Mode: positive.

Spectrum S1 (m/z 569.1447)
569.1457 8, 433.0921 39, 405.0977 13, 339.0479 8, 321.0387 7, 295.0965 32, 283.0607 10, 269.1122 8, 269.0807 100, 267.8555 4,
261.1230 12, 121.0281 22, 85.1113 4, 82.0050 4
Best ion formula, uncertain: C32H25O10+. Observed at 636 s.
Annotated peaks: m/z 569.1457 C32H25O10+ precursor | m/z 339.0479 C18H11O7+ | m/z 295.0965 C18H15O4+ | m/z 269.0807 C16H13O4+ | m/z 121.0281 C7H5O2+

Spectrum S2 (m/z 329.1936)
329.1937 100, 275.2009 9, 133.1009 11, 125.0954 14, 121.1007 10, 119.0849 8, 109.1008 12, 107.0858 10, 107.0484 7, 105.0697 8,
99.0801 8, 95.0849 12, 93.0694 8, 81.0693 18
Best ion formula, uncertain: C13H25N6O4+. This spectrum alone may not be enough to confirm it. Observed at 637 s.
Annotated peaks: m/z 329.1937 C13H25N6O4+ precursor | m/z 125.0954 C8H13O+ | m/z 121.1007 C9H13+ | m/z 119.0849 C9H11+ | m/z 109.1008 C8H13+ | m/z 107.0858 C8H11+ | m/z 107.0484 C7H7O+ | m/z 105.0697 C8H9+ | m/z 99.0801 C6H11O+ | m/z 95.0849 C7H11+ | m/z 93.0694 C7H9+ | m/z 81.0693 C6H9+
Structure candidates for C13H24N6O4 [M+H]+, most likely first: H-Gly-Pro-Arg-OH, NCC(=O)N1CCCC1C(=O)NC(CCCN=C(N)N)C(=O)O (0.29) | none of these (0.71)

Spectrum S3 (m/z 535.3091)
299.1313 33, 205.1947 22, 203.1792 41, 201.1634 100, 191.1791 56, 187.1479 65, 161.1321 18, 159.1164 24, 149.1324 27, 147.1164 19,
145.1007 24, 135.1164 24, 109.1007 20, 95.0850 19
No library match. Candidate ion formulas, none certain: C30H47O6S+ (94% of fragment height). By mass alone: 161.1321 C12H17+, 159.1164 C12H15+, 149.1324 C11H17+, 147.1164 C11H15+, 145.1007 C11H13+, 135.1164 C10H15+, 109.1007 C8H13+, 95.0850 C7H11+. Observed at 640 s.

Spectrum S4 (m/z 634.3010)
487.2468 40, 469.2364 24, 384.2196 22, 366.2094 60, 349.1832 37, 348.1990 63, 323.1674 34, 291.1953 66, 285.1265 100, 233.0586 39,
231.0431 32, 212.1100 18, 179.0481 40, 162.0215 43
Best ion formula, uncertain: C28H48N3O11S+. Observed at 641 s.
Annotated peaks: m/z 487.2468 C23H39N2O7S+ (loss of C5H9NO4) | m/z 384.2196 C20H34NO4S+ | m/z 366.2094 C20H32NO3S+ | m/z 348.1990 C20H30NO2S+ | m/z 291.1953 C18H27O3+ | m/z 212.1100 C11H18NOS+ | m/z 162.0215 C5H8NO3S+

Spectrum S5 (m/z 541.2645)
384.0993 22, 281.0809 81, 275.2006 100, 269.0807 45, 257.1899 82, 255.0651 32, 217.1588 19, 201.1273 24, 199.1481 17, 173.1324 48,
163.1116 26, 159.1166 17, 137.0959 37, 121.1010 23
Best ion formula, uncertain: C27H41O11+. Observed at 641 s.
Annotated peaks: m/z 275.2006 C18H27O2+ | m/z 269.0807 C16H13O4+ | m/z 257.1899 C18H25O+ | m/z 255.0651 C15H11O4+ | m/z 217.1588 C15H21O+ | m/z 201.1273 C14H17O+ | m/z 199.1481 C15H19+ | m/z 173.1324 C13H17+ | m/z 163.1116 C11H15O+ | m/z 159.1166 C12H15+ | m/z 137.0959 C9H13O+ | m/z 121.1010 C9H13+

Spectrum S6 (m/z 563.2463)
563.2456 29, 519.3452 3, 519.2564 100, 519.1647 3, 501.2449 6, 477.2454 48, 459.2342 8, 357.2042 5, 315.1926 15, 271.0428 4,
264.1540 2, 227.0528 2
Ion C27H40NaO11+, likely [M+Na]+ of C27H40O11; structure open. Observed at 641 s.

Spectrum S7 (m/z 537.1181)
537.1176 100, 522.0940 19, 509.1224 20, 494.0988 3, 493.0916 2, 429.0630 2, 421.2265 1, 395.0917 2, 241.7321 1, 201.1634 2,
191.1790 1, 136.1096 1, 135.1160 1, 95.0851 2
Best ion formula, uncertain: C31H21O9+. Observed at 642 s.
Annotated peaks: m/z 537.1176 C31H21O9+ precursor | m/z 522.0940 C30H18O9+• | m/z 509.1224 C30H21O8+ (loss of CO) | m/z 494.0988 C29H18O8+• | m/z 493.0916 C29H17O8+ (loss of C2H4O)
Structure candidates for C31H20O9 [M+H]+, most likely first: COc1cc2c(c(O)c1-c1c3c(c(O)c4c(O)cccc14)C(=O)C=C(C)C3=O)C(=O)c1c(O)cc(C)cc1C2=O (0.08) | COc1cc(O)c2c(O)c3c(c(-c4ccc5c(c4O)C(=O)c4c(O)cc(C)cc4C5=O)c2c1)C(=O)C(C)=CC3=O (in silico) (0.03) | none of these (0.89)

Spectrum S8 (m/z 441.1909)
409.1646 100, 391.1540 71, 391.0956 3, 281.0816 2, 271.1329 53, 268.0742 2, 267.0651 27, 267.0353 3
Ion C25H29O7+, likely [M+H]+ of C25H28O7; structure open. Observed at 643 s.

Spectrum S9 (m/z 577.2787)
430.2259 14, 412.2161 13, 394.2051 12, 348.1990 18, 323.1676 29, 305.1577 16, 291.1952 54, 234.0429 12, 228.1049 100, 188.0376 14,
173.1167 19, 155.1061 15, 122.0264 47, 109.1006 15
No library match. No formula scored well. By mass alone: 173.1167 C9H17O3+, 155.1061 C9H15O2+, 109.1006 C8H13+. Observed at 644 s.

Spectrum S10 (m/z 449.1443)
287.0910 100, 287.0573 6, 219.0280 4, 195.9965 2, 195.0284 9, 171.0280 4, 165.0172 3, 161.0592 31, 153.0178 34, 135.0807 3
[M+H]+ of C22H24O10; probably Isosakuranin, COc1ccc(C2CC(=O)c3c(O)cc(OC4OC(CO)C(O)C(O)C4O)cc3O2)cc1 or a near isomer. Class: Flavonoids. Observed at 644 s.
Annotated peaks: m/z 287.0910 C16H15O5+ (loss of C6H10O5) | m/z 195.0284 C9H7O5+ | m/z 171.0280 C7H7O5+ | m/z 161.0592 C10H9O2+ | m/z 153.0178 C7H5O4+
Structure candidates for C22H24O10 [M+H]+, most likely first: Isosakuranin, COc1ccc(C2CC(=O)c3c(O)cc(OC4OC(CO)C(O)C(O)C4O)cc3O2)cc1 (0.10) | none of these (0.90)

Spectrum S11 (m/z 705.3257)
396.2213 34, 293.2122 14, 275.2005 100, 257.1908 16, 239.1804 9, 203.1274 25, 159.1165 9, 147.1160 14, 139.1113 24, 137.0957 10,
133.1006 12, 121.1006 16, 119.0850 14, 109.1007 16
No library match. No formula scored well. By mass alone: 159.1165 C12H15+, 147.1160 C11H15+, 139.1113 C9H15O+, 137.0957 C9H13O+, 133.1006 C10H13+, 121.1006 C9H13+, 119.0850 C9H11+, 109.1007 C8H13+. Observed at 645 s.

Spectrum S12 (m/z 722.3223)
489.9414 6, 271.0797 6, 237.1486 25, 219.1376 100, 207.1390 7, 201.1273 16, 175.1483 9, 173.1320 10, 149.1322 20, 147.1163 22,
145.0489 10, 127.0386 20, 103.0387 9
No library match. No formula scored well. By mass alone: 173.1320 C13H17+, 149.1322 C11H17+, 147.1163 C11H15+, 145.0489 C6H9O4+, 127.0386 C6H7O3+, 103.0387 C4H7O3+. Observed at 646 s.

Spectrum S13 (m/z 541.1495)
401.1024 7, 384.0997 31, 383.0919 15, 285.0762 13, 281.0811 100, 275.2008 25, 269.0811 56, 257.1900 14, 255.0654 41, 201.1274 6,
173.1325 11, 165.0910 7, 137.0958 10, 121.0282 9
Best ion formula, uncertain: C31H25O9+. Observed at 648 s.

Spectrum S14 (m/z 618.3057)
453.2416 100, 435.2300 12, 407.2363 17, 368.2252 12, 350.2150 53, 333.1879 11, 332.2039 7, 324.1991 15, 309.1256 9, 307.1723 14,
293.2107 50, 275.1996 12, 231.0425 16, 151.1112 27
Ion C28H48N3O10S+, likely [M+H]+ of C28H47N3O10S; structure open. Observed at 650 s.
Annotated peaks: m/z 435.2300 C23H35N2O4S+ (loss of C5H13NO6) | m/z 407.2363 C18H35N2O8+ | m/z 368.2252 C20H34NO3S+ | m/z 333.1879 C20H29O2S+ | m/z 332.2039 C20H30NOS+ | m/z 324.1991 C18H30NO2S+ | m/z 307.1723 C18H27O2S+ | m/z 293.2107 C18H29O3+ | m/z 275.1996 C18H27O2+ | m/z 151.1112 C10H15O+

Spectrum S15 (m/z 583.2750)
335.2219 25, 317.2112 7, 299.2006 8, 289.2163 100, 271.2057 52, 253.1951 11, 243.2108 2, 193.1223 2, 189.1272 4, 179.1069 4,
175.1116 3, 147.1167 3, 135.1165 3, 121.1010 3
Ion C29H43O12+, likely [M+H]+ of C29H42O12; structure open. Observed at 651 s.

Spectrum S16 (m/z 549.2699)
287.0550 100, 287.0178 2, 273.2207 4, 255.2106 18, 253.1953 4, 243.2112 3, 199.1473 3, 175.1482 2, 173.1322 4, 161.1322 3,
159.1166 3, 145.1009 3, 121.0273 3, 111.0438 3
Best ion formula, uncertain: C29H41O10+. This scan alone may not settle the call. Observed at 651 s.
Annotated peaks: m/z 287.0550 C15H11O6+ | m/z 255.2106 C19H27+ | m/z 173.1322 C13H17+

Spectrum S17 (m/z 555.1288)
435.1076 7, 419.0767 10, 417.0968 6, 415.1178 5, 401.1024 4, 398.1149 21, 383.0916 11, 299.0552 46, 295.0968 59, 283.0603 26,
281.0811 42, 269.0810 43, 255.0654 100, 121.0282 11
Best ion formula, uncertain: C31H23O10+. This ion alone may not settle the call. Observed at 653 s.

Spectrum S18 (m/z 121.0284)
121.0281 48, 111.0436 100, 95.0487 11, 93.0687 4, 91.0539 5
Composition C7H5O2+; not identified further. Observed at 658 s.

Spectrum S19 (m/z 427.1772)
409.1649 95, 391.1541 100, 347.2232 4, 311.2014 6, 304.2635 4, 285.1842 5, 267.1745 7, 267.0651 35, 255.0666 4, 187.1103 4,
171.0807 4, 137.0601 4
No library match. Candidate ion formulas, none certain: C19H32NaO7S+ (78% of fragment height). Neutral losses: H2O to 409.1649, 2 H2O to 391.1541. Observed at 660 s.

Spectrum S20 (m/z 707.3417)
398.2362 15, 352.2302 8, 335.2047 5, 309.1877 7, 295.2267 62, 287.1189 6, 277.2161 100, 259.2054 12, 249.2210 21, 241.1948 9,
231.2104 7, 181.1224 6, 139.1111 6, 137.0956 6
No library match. No formula scored well. By mass alone: 139.1111 C9H15O+, 137.0956 C9H13O+. Observed at 664 s.

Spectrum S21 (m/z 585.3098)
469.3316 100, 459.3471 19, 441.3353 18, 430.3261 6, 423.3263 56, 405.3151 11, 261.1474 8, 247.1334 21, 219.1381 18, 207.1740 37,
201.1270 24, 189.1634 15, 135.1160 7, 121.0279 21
Best ion formula, uncertain: C30H49O9S+. Observed at 669 s.

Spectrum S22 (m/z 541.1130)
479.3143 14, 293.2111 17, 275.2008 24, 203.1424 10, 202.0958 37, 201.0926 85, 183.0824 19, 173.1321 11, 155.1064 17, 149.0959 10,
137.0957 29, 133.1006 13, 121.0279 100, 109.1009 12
Ion C30H21O10+, likely [M+H]+ of C30H20O10; structure open. Observed at 670 s.

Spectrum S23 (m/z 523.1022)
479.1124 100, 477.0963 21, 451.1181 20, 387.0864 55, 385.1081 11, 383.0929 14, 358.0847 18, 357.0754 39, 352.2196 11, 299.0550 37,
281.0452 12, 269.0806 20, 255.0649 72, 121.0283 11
Best ion formula, uncertain: C30H19O9+. Observed at 674 s.
Annotated peaks: m/z 479.1124 C29H19O7+ (loss of CO2) | m/z 477.0963 C29H17O7+ (loss of CH2O2) | m/z 357.0754 C22H13O5+ (loss of C8H6O4) | m/z 299.0550 C16H11O6+ | m/z 255.0649 C15H11O4+ | m/z 121.0283 C7H5O2+

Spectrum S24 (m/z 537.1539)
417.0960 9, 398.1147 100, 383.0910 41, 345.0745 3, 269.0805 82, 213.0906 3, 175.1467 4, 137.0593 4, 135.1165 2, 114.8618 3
The ion at 269.0805 would be the monomer if this is a proton-bound dimer. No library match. Candidate ion formulas, none certain: C32H25O8+ (91% of fragment height); C18H30N2NaO15+ (91% of fragment height). The first would be C32H24O8 as [M+H]+. Assuming C32H25O8+: assigned ions: 417.0960 C24H17O7+, 383.0910 C24H15O5+, 269.0805 C16H13O4+, 137.0593 C8H9O2+. Observed at 677 s.

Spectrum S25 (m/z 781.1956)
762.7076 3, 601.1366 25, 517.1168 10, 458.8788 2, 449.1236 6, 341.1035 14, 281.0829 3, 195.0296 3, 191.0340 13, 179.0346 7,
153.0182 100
Best ion formula, uncertain: C38H37O18+. Observed at 677 s.
Annotated peaks: m/z 601.1366 C25H29O17+ (loss of C13H8O) | m/z 517.1168 C21H25O15+ | m/z 191.0340 C10H7O4+ | m/z 153.0182 C7H5O4+

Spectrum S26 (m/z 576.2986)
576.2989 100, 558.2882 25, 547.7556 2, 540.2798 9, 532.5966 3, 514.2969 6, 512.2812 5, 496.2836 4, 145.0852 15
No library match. No formula scored well. Neutral losses: CH2O2 + H2O to 512.2812. By mass alone: 145.0852 C7H13O3+. Observed at 678 s.

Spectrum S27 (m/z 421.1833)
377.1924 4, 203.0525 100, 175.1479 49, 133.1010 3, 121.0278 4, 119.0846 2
Ion C20H30NaO8+, likely [M+Na]+ of C20H30O8; structure open. Observed at 680 s.
Annotated peaks: m/z 377.1924 C19H30NaO6+ (loss of CO2) | m/z 203.0525 C6H12NaO6+ | m/z 175.1479 C13H19+ | m/z 121.0278 C7H5O2+

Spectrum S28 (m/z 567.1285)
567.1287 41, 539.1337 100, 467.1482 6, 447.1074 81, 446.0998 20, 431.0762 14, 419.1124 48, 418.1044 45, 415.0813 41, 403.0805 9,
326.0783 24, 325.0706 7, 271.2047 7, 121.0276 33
Ion C32H23O10+, likely [M+H]+ of C32H22O10; structure open. Observed at 685 s.

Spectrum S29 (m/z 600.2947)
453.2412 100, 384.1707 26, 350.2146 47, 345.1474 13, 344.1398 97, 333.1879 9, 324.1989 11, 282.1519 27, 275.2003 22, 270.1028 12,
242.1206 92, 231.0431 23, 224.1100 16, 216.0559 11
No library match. Candidate ion formulas, none certain: C28H46N3O9S+ (100% of fragment height). Observed at 685 s.

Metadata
Organism: Sorghum bicolor
MS platform: Orbitrap Fusion
Method: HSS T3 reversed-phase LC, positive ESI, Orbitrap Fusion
Strain: accession PI56
Material: root
Data set: Sorghum Root Metabolomics
MassIVE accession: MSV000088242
